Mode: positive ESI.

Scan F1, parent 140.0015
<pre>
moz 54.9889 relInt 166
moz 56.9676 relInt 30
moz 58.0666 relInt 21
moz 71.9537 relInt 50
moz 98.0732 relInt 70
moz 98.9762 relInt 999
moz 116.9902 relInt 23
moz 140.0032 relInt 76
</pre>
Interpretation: Reads as inorganic or metal-containing ion. Eluted at 18.3 min.

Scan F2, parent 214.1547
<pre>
moz 84.0829 relInt 45
moz 85.0405 relInt 166 ion C3H5N2O+
moz 113.0351 relInt 524 ion C4H5N2O2+
moz 127.0879 relInt 246
moz 131.0831 relInt 49
moz 155.0809 relInt 454 ion C7H11N2O2+ (loss of C3H9N)
moz 172.1451 relInt 39
moz 197.0895 relInt 36
moz 197.1286 relInt 999 ion C10H17N2O2+ (loss of NH3)
moz 214.1548 relInt 879 ion C10H20N3O2+ (precursor)
</pre>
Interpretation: Ion formula probably C10H20N3O2+. Eluted at 18.3 min.

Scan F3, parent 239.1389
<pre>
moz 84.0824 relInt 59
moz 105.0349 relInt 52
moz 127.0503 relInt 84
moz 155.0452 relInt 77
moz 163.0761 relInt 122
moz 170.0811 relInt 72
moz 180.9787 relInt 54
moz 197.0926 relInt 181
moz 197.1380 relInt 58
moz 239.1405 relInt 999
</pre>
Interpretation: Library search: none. Formula candidates: C12H19N2O3+ 0.31. Losses from the precursor: C3H6 to 197.0926. Fragments with one fitting formula: 155.0452 C6H7N2O3+. Eluted at 18.2 min.

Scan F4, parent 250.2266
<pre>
moz 123.0794 relInt 79 ion C6H9N3+•
moz 124.0872 relInt 203 ion C6H10N3+
moz 125.1042 relInt 71
moz 166.1060 relInt 43
moz 166.1341 relInt 339 ion C9H16N3+ (loss of C6H12)
moz 167.1575 relInt 78
moz 208.1433 relInt 114
moz 208.1810 relInt 368 ion C12H22N3+ (loss of C3H6)
moz 233.0941 relInt 40
moz 250.2285 relInt 999 ion C15H28N3+ (precursor)
</pre>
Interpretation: Ion formula probably C15H28N3+. A better scan would help confirm this. Eluted at 18.1 min.

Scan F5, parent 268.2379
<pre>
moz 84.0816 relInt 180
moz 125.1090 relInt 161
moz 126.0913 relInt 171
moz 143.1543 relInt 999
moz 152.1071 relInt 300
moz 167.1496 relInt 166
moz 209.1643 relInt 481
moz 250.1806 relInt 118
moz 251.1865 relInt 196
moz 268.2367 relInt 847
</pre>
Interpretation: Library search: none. Formula candidates: C15H30N3O+ 0.22. Losses from the precursor: C3H9N to 209.1643. Fragments with one fitting formula: 143.1543 C8H19N2+, 84.0816 C5H10N+. Possible markers: 84.0816 (lysine or pipecolate immonium). Eluted at 18.1 min.

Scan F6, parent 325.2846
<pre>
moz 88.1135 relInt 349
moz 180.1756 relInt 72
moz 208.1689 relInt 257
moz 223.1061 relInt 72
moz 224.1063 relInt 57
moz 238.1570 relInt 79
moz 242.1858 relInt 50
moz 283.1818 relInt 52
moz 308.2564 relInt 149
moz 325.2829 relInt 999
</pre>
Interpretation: Ion formula probably C19H37N2O2+. A better scan would help confirm this. Eluted at 18.5 min.

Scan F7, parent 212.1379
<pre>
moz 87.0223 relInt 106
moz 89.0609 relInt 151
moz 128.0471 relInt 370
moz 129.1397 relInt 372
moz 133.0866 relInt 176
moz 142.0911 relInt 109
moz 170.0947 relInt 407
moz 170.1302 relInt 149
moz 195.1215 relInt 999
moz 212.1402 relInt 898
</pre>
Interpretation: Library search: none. No confident formula. Fragments with one fitting formula: 133.0866 C6H13O3+, 129.1397 C7H17N2+. Possible markers: 133.0866 (polyethylene glycol unit). Eluted at 18.1 min.

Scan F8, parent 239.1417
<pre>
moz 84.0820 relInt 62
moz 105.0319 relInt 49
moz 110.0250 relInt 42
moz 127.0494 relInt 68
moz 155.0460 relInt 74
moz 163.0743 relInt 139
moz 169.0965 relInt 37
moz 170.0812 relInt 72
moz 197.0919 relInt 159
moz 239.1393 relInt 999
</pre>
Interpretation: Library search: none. No confident formula. Eluted at 18.1 min.

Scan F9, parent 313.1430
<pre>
moz 91.0550 relInt 661 ion C7H7+
moz 121.0318 relInt 47
moz 149.0233 relInt 999 ion C8H5O3+
moz 205.0856 relInt 254 ion C12H13O3+
moz 239.0713 relInt 35
moz 239.0862 relInt 23
moz 253.1314 relInt 53
moz 271.1787 relInt 24
moz 296.1917 relInt 34
moz 313.1440 relInt 536 ion C19H21O4+ (precursor)
</pre>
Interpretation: Likely Benzyl butyl phthalate, CCCCOC(=O)c1ccccc1C(=O)OCc1ccccc1 or a close isomer (C19H20O4, [M+H]+). Eluted at 18.1 min.
Ranked candidates for C19H20O4 [M+H]+: 45% Benzyl butyl phthalate, CCCCOC(=O)c1ccccc1C(=O)OCc1ccccc1; 55% not listed

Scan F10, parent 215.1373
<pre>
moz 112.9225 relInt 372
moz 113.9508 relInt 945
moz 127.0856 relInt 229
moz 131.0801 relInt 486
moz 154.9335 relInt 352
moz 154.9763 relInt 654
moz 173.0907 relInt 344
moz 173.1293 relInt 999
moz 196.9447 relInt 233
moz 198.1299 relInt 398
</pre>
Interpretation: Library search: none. No confident formula. Losses from the precursor: C3H6 to 173.0907. Eluted at 18.1 min.

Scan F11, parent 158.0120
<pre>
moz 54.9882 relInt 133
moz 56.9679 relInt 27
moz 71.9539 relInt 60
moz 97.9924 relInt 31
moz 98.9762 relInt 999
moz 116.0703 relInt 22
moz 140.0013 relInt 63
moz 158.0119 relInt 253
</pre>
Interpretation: Reads as inorganic or metal-containing ion. Eluted at 18.5 min.

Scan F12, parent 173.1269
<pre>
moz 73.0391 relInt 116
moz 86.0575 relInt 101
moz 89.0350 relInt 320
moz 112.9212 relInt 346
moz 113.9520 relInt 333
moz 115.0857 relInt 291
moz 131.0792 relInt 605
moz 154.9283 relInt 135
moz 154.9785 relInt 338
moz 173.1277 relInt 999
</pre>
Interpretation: Ion formula probably C8H17N2O2+. A better scan would help confirm this. Eluted at 18.3 min.

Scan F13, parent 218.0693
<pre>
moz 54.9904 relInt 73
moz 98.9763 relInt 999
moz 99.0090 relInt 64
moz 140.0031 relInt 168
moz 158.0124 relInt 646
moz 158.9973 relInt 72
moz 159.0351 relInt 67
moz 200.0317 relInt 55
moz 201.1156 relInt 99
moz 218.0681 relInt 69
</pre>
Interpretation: Reads as calcium adduct ion (CaC7H16NO4+). Eluted at 18.4 min.

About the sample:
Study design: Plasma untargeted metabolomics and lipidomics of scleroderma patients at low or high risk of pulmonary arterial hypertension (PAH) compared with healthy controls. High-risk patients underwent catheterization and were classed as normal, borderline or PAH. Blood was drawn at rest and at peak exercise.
Run type: pooled QC
Method: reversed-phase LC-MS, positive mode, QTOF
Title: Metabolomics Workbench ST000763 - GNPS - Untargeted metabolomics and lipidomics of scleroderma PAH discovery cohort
